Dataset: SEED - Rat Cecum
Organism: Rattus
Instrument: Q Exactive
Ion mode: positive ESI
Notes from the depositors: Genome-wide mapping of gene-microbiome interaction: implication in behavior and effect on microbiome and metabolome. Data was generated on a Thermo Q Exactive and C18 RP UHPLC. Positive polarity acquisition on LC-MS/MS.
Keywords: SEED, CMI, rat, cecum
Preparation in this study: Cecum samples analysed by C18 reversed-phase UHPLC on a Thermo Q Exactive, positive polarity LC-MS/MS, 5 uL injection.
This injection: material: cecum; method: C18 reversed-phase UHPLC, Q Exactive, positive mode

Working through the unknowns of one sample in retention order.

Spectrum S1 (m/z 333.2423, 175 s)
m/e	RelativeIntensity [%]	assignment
66.0720	6
107.0852	12	C8H11+
135.1170	7	C10H15+
324.2381	7
333.2436	100	precursor
Annotation: Likely formula C21H32O3 ([M+H]+, ion C21H33O3+).
Candidates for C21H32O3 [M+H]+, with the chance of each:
  11-Hydroxyhexahydrocannabinol, CCCCCc1cc(O)c2c(c1)OC(C)(C)C1CCC(CO)CC21, p=33%
  COC(=O)C1CCC2C3CCC4CC5OC5CC4(C)C3CCC12C, p=7%
  COC(=O)OC1CCC2C3CCC4=CCCCC4(C)C3CCC12C, p=5%
  not listed, p=55%

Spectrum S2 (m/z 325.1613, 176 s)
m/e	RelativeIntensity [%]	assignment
63.9066	5
88.0887	5
126.0905	8
141.9760	7
165.8700	6
177.1064	5
188.7943	6
263.1616	100	C14H24NaO3+ loss of CH2O3
307.1515	22	C15H24NaO5+ loss of H2O
308.0922	10
325.1631	26	precursor
Annotation: Ion formula C15H26NaO6+; adduct and structure open. A better scan would help confirm this.

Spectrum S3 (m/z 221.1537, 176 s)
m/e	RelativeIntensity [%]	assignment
69.0706	5	C5H9+
81.0703	6	C6H9+
90.9768	5
91.0545	6	C7H7+
93.0700	10	C7H9+
95.0855	8	C7H11+
97.0653	6	C6H9O+
105.0702	28	C8H9+
107.0858	10	C8H11+
119.0858	31	C9H11+
121.1013	29	C9H13+
133.1016	19	C10H13+ loss of C4H8O2
159.1171	19	C12H15+ loss of C2H6O2
161.1323	100	C12H17+ loss of C2H4O2
162.1370	5
175.1488	25	C13H19+ loss of CH2O2
203.1436	22	C14H19O+ loss of H2O
221.1523	36	precursor
Annotation: Likely formula C14H20O2 ([M+H]+, ion C14H21O2+).

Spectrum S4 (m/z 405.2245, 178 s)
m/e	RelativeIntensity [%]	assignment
387.2137	12	C21H32NaO5+ loss of H2O
388.2177	1
405.2245	100	precursor
Annotation: Likely formula C21H34O6 ([M+Na]+, ion C21H34NaO6+).
Candidates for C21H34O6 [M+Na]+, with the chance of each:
  Sarcostin, CC(O)C1(O)CCC2(O)C3(O)CC=C4CC(O)CCC4(C)C3CC(O)C12C, p=16%
  CC(O)C1(O)CCC2(O)C3CC=C4CC(O)CCC4(C)C3C(O)C2(O)C1C, p=3%
  not listed, p=81%

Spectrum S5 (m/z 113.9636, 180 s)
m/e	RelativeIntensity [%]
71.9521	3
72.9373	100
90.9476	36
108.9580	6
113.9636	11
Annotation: Likely iron adduct ion: FeC2H4NO+.

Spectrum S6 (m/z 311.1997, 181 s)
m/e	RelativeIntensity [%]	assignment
63.9918	4
105.0699	5	C8H9+
107.0855	5	C8H11+
117.0703	4	C9H9+
119.0859	4	C9H11+
121.1006	3	C9H13+
143.0854	4	C11H11+
146.0377	3
157.1011	6	C12H13+
159.1159	4	C12H15+
169.1016	4	C13H13+
171.1167	4	C13H15+
195.1172	4	C15H15+
209.1336	5
239.1796	15	C18H23+ loss of C3H4O2
251.1789	17	C19H23+ loss of C2H4O2
265.1948	6	C20H25+ loss of CH2O2
311.2006	100	precursor
Annotation: Ion formula probably C21H27O2+. A better scan would help confirm this.
Candidates, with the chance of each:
  Nomegestrol, CC(=O)C1(O)CCC2C3C=C(C)C4=CC(=O)CCC4C3CCC21C as [M+H-H2O]+, p=30%
  CC(=O)C1=CC=C2C3=CCC4CCCCC4(C)C3C(=O)CC12C as [M+H]+, p=11%
  CC(=O)C1(O)CCC2C3C=CC4=CC(=O)CCC4(C)C3CCC21C as [M+H-H2O]+, p=7%
  not listed, p=52%

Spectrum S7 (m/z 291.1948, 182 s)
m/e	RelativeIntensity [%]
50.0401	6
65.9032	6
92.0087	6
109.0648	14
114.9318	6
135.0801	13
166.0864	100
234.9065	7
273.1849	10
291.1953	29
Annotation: Ion formula probably C18H27O3+. Some main peaks are unassigned, so the spectrum may be mixed.

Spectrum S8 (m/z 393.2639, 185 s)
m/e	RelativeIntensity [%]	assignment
81.8763	4
107.0854	8	C8H11+
121.1005	5	C9H13+
133.1010	10	C10H13+
144.1627	5
145.1012	6	C11H13+
157.1004	6	C12H13+
159.1168	10	C12H15+
265.2618	6
295.2031	9
318.8933	5
339.2325	7	C23H31O2+ loss of 3 H2O
375.2544	7
393.2647	100	precursor
Annotation: Ion formula probably C23H37O5+. A better scan would help confirm this.
Candidates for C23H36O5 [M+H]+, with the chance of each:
  20,22-dihydrodigoxigenin, CC12CCC(O)CC1CCC1C2CC(O)C2(C)C(C3COC(=O)C3)CCC12O, p=17%
  CC(CCC(=O)O)C1CCC2C3CCC4CC(O)CCC4(C)C3C(=O)C(O)C12, p=7%
  CC(CCC(=O)O)C1CCC2C(C=O)C(C3(C)CCC(O)CC3=O)CCC12C, p=3%
  not listed, p=73%

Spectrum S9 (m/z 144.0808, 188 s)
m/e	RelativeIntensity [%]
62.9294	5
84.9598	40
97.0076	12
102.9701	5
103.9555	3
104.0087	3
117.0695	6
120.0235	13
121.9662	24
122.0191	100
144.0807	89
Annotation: Ion formula C10H10N+; adduct and structure open. This ion alone may not settle the call. Some main peaks are unassigned, so the spectrum may be mixed.

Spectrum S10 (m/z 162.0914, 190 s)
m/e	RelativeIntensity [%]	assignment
80.9450	2
84.9600	7
105.0700	2
116.9662	4
119.0855	3
138.9856	2
139.9819	19
140.0298	4
144.0807	100	C10H10N+ loss of H2O
145.0838	7
162.0912	30	precursor
Annotation: Likely Indole-3-ethanol, OCCc1c[nH]c2ccccc12 (C10H11NO, [M+H]+). Class: Indoles and derivatives.
Candidates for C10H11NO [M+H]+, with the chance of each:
  Indole-3-ethanol, OCCc1c[nH]c2ccccc12, p=73%
  not listed, p=27%

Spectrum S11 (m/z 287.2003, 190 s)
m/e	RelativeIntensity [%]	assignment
70.0598	5
81.9164	5
105.0699	6	C8H9+
121.1009	6	C9H13+
145.1014	7	C11H13+
170.1607	6
175.1118	10	C12H15O+
227.1799	7	C17H23+ loss of C2H4O2
269.1901	14	C19H25O+ loss of H2O
272.0101	7
279.2229	6
287.2000	100	precursor
Annotation: Likely formula C19H26O2 ([M+H]+, ion C19H27O2+).
Candidates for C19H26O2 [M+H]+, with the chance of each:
  androst-5-ene-3,17-dione, CC12CCC3C(CC=C4CC(=O)CCC43C)C1CCC2=O, p=18%
  CC12CCC3C(C4CC4C4=CCCCC43C)C1COC2=O, p=7%
  1 androstenedione, CC12CCC3C(CCC4CC(=O)C=CC43C)C1CCC2=O, p=6%
  CC12CCC3C(C(=O)CC4=CCCCC43C)C1CCC2=O, p=5%
  not listed, p=64%

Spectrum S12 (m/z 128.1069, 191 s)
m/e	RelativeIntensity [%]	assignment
55.0546	2	C4H7+ loss of C3H7NO
55.9349	16
61.0865	2
69.0338	2	C4H5O+ loss of C3H9N
69.0701	8	C5H9+ loss of C2H5NO
70.0654	27	C4H8N+ loss of C3H6O
70.9581	3
72.0809	2	C4H10N+ loss of C3H4O
75.0556	2
82.0651	3	C5H8N+ loss of C2H6O
84.0808	2	C5H10N+ loss of C2H4O
88.9685	4
100.0834	2
106.8578	2
119.1626	2
122.0193	3
128.1068	100	precursor
Annotation: Ion formula probably C7H14NO+.

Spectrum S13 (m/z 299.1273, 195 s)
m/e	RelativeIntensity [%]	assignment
81.9370	6
107.0488	69	C7H7O+
116.9197	6
133.0644	30	C9H9O+
145.0647	23	C10H9O+
157.8986	6
161.0594	8	C10H9O2+
187.0752	36	C12H11O2+
225.0914	9	C15H13O2+ loss of C3H6O2
239.1075	8	C16H15O2+ loss of C2H4O2
253.0854	14	C16H13O3+ loss of C2H6O
257.0807	9	C15H13O4+ loss of C3H6
263.1055	86
264.1089	10
271.0942	6
281.1165	100	C18H17O3+ loss of H2O
299.1282	10	precursor
Annotation: Likely Enterolactone, O=C1OCC(Cc2cccc(O)c2)C1Cc1cccc(O)c1 or a close isomer (C18H18O4, [M+H]+). Class: Furanoid lignans.
Candidates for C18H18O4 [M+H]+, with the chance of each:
  Enterolactone, O=C1OCC(Cc2cccc(O)c2)C1Cc1cccc(O)c1, p=46%
  4,5-bis[(3-hydroxyphenyl)methyl]oxolan-3-one, O=C1COC(Cc2cccc(O)c2)C1Cc1cccc(O)c1, p=4%
  not listed, p=50%

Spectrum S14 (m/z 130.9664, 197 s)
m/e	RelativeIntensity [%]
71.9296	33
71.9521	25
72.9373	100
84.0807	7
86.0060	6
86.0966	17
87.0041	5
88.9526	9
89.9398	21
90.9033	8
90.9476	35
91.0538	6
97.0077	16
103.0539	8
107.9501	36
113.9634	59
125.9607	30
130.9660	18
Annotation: Reads as inorganic or metal-containing ion.

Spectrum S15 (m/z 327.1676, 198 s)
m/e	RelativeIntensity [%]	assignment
80.0267	7
107.0859	7	C8H11+
148.0735	31	C7H11NNaO+
159.1168	10	C12H15+
202.0834	100	C10H13NNaO2+
253.1951	41
301.2055	8
Annotation: Ion formula probably C17H24N2NaO3+.

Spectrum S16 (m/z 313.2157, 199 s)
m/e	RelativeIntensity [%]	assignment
54.0421	5
55.0545	9	C4H7+
85.0648	11	C5H9O+
105.0698	9	C8H9+
115.9309	7
126.0913	26
145.1015	7	C11H13+
159.1158	8	C12H15+
195.1156	8
253.1950	13	C19H25+ loss of C2H4O2
271.2050	10	C19H27O+ loss of C2H2O
295.2060	30	C21H27O+ loss of H2O
313.2152	100	precursor
Annotation: Likely formula C21H28O2 ([M+H]+, ion C21H29O2+). Class: Steroids and steroid derivatives.
Candidates, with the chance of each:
  dydrogesterone, CC(=O)C1CCC2C3C=CC4=CC(=O)CCC4(C)C3CCC12C as [M+H]+, p=34%
  6beta-hydroxyprogesterone, CC(=O)C1CCC2C3CC(O)C4=CC(=O)CCC4(C)C3CCC12C as [M+H-H2O]+, p=7%
  CC(=O)C1CCC2C3=CC=C4CC(O)CCC4(C)C3=CCC12C as [M+H]+, p=6%
  not listed, p=53%

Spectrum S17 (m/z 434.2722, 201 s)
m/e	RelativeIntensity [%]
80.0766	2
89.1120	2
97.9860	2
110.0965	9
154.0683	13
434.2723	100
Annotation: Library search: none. Formula candidates: C25H40NO3S+ 0.51. If right, neutral C25H39NO3S, [M+H]+. Under C25H40NO3S+: assigned ions: 154.0683 C8H12NS+, 110.0965 C7H12N+.

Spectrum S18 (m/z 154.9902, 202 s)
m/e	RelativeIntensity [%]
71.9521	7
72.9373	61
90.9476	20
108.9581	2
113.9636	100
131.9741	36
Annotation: Reads as inorganic or metal-containing ion.

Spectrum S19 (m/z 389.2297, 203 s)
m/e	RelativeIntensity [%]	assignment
371.2190	29	C21H32NaO4+ loss of H2O
372.2223	4
389.2295	100	precursor
Annotation: [M+Na]+ of C21H34O5; best candidate, uncertain: Arbaprostil, CCCCCC(C)(O)C=CC1C(O)CC(=O)C1CC=CCCCC(=O)O. Class: Fatty Acyls.
Candidates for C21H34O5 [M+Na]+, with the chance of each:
  Arbaprostil, CCCCCC(C)(O)C=CC1C(O)CC(=O)C1CC=CCCCC(=O)O, p=65%
  Prostaglandin E2 methyl ester, CCCCCC(O)C=CC1C(O)CC(=O)C1CC=CCCCC(=O)OC, p=4%
  CCCCCC(O)C=CC1C(CCCCCCC(=O)O)=C(C=O)CC1O, p=3%
  not listed, p=28%

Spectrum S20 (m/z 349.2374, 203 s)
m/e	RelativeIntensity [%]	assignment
107.0854	9	C8H11+
119.0854	4	C9H11+
131.0853	5	C10H11+
133.1011	5	C10H13+
135.1165	4	C10H15+
145.1010	5	C11H13+
147.1167	6	C11H15+
157.1010	5	C12H13+
159.1169	6	C12H15+
187.1117	6	C13H15O+
241.1946	6	C18H25+
283.2051	9	C20H27O+ loss of CH6O3
285.2206	4	C20H29O+ loss of CH2O2 + H2O
295.2051	9	C21H27O+ loss of 3 H2O
301.2156	15	C20H29O2+ loss of CH4O2
313.2155	10	C21H29O2+ loss of 2 H2O
331.2265	7	C21H31O3+ loss of H2O
349.2372	100	precursor
Annotation: [M+H]+ of C21H32O4; best candidate, uncertain: Alfadolone, CC12CC(=O)C3C(CCC4CC(O)CCC43C)C1CCC2C(=O)CO. Class: Steroids and steroid derivatives.
Candidates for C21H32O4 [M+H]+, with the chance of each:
  Alfadolone, CC12CC(=O)C3C(CCC4CC(O)CCC43C)C1CCC2C(=O)CO, p=61%
  CC(=O)C1(O)CCC2C3CCC4CC(O)CCC4(C)C3C(=O)CC21C, p=7%
  CC12CCCCC1CCC1C2C2CC3(C(O)O2)C(C(=O)CO)CCC13, p=5%
  CC12CCC(O)CC1CCC1C2C(=O)CC2(C)C1CCC(=O)C2(C)O, p=4%
  not listed, p=23%

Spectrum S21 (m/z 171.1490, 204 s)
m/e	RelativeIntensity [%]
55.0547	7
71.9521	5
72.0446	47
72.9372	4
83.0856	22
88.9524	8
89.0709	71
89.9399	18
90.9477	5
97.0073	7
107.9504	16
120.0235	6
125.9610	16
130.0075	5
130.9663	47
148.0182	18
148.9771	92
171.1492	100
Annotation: Ion formula probably C9H19N2O+.

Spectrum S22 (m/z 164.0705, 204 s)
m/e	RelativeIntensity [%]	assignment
91.0541	3
93.0701	3
113.9636	3
136.0756	100	C8H10NO+ loss of CO
137.0791	4
164.0704	24	precursor
Annotation: Ion formula C9H10NO2+; adduct and structure open. A better scan would help confirm this.
Candidates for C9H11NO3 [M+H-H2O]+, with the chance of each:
  Tyrosine, NC(Cc1ccc(O)cc1)C(=O)O, p=27%
  not listed, p=73%

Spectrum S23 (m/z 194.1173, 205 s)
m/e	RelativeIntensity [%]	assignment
58.0655	18	C3H8N+
71.9520	8
107.0491	3	C7H7O+ loss of C4H9NO
111.9680	2
112.9785	3
129.1298	1
129.1400	2
135.0439	71	C8H7O2+ loss of C3H9N
136.0470	2
180.0442	2
194.1172	100	precursor
Annotation: Likely formula C11H16NO2 ([M]+, ion C11H16NO2+). A better scan would help confirm this.
Candidates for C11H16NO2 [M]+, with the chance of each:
  (4-carboxyphenyl)methyl-trimethylazanium, C[N+](C)(C)Cc1ccc(C(=O)O)cc1, p=43%
  (3-carboxyphenyl)methyl-trimethylazanium, C[N+](C)(C)Cc1cccc(C(=O)O)c1, p=3%
  not listed, p=54%

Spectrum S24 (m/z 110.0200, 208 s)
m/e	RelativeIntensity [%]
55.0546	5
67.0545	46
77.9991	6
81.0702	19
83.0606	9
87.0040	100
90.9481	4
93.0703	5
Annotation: Likely magnesium adduct ion: MgC2H4N3O+. A better scan would help confirm this.

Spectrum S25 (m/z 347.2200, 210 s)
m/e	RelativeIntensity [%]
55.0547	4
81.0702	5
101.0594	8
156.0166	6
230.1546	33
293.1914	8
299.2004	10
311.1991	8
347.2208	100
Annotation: Ion formula probably C21H31O4+.
